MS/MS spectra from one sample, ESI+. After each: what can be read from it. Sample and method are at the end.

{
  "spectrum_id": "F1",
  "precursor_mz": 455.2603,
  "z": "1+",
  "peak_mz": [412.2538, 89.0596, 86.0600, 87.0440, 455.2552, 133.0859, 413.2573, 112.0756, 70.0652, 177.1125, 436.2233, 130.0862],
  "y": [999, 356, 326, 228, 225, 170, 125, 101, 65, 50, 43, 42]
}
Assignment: Losses from the precursor: HNCO to 412.2538. Fragments with one fitting formula: 133.0859 C6H13O3+, 112.0756 C6H10NO+, 89.0596 C4H9O2+, 87.0440 C4H7O2+, 86.0600 C4H8NO+, 70.0652 C4H8N+. RT 2.7 min.

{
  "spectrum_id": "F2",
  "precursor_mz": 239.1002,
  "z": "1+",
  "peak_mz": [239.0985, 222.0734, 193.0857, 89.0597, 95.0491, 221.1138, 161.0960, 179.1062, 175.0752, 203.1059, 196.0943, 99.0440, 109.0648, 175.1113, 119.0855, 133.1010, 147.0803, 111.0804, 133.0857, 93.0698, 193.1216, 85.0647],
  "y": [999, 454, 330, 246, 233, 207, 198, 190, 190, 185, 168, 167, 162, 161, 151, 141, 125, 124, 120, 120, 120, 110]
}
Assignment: Losses from the precursor: NH3 to 222.0734, HNCO to 196.0943. Fragments with one fitting formula: 133.0857 C6H13O3+, 111.0804 C7H11O+, 109.0648 C7H9O+, 99.0440 C5H7O2+, 95.0491 C6H7O+, 89.0597 C4H9O2+, 85.0647 C5H9O+. RT 2.7 min.

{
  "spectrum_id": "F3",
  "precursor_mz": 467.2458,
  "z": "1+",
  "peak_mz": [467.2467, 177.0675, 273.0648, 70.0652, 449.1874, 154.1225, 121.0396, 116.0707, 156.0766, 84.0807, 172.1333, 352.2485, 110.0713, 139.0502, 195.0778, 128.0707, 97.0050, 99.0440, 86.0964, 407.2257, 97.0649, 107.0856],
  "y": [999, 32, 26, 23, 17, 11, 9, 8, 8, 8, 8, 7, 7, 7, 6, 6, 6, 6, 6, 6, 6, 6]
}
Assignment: Losses from the precursor: C2H4O2 to 407.2257. Fragments with one fitting formula: 172.1333 C9H18NO2+, 156.0766 C6H10N3O2+, 154.1225 C9H16NO+, 139.0502 C6H7N2O2+, 128.0707 C6H10NO2+, 116.0707 C5H10NO2+, 110.0713 C5H8N3+, 107.0856 C8H11+, 99.0440 C5H7O2+, 97.0649 C6H9O+, 86.0964 C5H12N+, 84.0807 C5H10N+, 70.0652 C4H8N+. RT 2.8 min.

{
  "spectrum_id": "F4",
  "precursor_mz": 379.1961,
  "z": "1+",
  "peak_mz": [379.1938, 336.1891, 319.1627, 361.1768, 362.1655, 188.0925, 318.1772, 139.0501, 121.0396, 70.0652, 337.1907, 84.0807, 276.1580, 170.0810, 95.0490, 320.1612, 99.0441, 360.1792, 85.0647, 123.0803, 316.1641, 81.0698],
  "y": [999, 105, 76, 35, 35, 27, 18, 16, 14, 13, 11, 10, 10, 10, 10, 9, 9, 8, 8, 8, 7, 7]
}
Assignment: Fragments with one fitting formula: 170.0810 C8H12NO3+, 139.0501 C6H7N2O2+, 123.0803 C8H11O+, 99.0441 C5H7O2+, 95.0490 C6H7O+, 85.0647 C5H9O+, 84.0807 C5H10N+, 81.0698 C6H9+, 70.0652 C4H8N+. RT 2.8 min.

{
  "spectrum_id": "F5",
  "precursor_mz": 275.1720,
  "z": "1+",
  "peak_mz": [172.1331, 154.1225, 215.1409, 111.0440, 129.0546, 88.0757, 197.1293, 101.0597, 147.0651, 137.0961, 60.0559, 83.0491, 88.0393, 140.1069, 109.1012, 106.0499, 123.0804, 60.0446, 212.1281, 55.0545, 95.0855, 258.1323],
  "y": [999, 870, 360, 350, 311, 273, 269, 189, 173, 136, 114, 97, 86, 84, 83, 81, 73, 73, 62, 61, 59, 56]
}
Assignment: Fragments with one fitting formula: 172.1331 C9H18NO2+, 154.1225 C9H16NO+, 140.1069 C8H14NO+, 137.0961 C9H13O+, 123.0804 C8H11O+, 111.0440 C6H7O2+, 109.1012 C8H13+, 106.0499 C3H8NO3+, 101.0597 C5H9O2+, 95.0855 C7H11+, 88.0757 C4H10NO+, 88.0393 C3H6NO2+, 83.0491 C5H7O+, 60.0446 C2H6NO+, 55.0545 C4H7+. RT 2.8 min.

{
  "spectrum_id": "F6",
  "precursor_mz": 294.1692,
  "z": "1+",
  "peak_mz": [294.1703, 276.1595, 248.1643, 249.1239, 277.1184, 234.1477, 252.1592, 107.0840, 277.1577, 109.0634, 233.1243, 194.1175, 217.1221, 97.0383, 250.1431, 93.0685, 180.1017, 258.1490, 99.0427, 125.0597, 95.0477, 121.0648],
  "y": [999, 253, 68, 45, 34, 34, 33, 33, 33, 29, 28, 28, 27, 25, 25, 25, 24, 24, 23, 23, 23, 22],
  "annotation": ["C16H24NO4+ precursor", "C16H22NO3+ (loss of H2O)", "C15H22NO2+ (loss of CH2O2)", "", "", "C14H20NO2+ (loss of C2H4O2)", "C14H22NO3+ (loss of C2H2O)", "", "", "", "", "C11H16NO2+", "C14H17O2+ (loss of C2H7NO2)", "", "C14H20NO3+ (loss of C2H4O)", "", "C10H14NO2+", "C16H20NO2+ (loss of 2 H2O)", "", "C7H9O2+", "", "C8H9O+"]
}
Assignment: Best ion formula, uncertain: C16H24NO4+. Estimated probability 0.90. RT 2.8 min.

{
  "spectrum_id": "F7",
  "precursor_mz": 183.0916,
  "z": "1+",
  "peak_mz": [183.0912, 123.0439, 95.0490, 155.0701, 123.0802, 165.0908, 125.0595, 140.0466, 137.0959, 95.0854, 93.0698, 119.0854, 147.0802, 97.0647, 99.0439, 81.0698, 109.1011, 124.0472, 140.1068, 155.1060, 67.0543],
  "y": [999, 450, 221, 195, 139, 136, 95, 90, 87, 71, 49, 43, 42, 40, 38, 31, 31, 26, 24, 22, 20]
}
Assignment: Fragments with one fitting formula: 119.0854 C9H11+, 109.1011 C8H13+, 95.0854 C7H11+, 93.0698 C7H9+, 81.0698 C6H9+. RT 2.8 min.

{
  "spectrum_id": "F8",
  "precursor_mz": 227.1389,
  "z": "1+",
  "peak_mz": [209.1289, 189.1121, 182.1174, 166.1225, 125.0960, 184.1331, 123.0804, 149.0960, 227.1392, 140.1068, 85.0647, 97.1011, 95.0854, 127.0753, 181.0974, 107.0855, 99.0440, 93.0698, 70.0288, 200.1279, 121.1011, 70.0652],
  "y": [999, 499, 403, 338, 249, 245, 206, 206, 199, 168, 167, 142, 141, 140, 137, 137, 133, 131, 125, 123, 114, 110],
  "annotation": ["C11H17N2O2+ (loss of H2O)", "", "C10H16NO2+ (loss of CH3NO)", "C10H16NO+ (loss of CH3NO2)", "C8H13O+", "C10H18NO2+ (loss of HNCO)", "C8H11O+", "C10H13O+ (loss of CH6N2O2)", "C11H19N2O3+ precursor", "C8H14NO+ (loss of C3H5NO2)", "C5H9O+", "C7H13+", "C7H11+", "C7H11O2+", "C9H13N2O2+ (loss of C2H6O)", "C8H11+", "C5H7O2+", "C7H9+", "C3H4NO+", "C10H18NO3+ (loss of HCN)", "C9H13+", "C4H8N+"]
}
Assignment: Best ion formula, uncertain: C11H19N2O3+. Estimated probability 0.69. RT 2.8 min.

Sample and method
Source given for the study: built environment
Instrument: Q Exactive
Study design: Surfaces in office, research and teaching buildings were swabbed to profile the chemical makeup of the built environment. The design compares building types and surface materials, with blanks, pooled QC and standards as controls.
Material: metal surface swab
Extract: 50% ethanol
Method: C18 positive ESI Q Exactive Plus
Surface location: door_handle_lab
Setting: research building
Title: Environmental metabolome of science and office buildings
Keywords: built environment
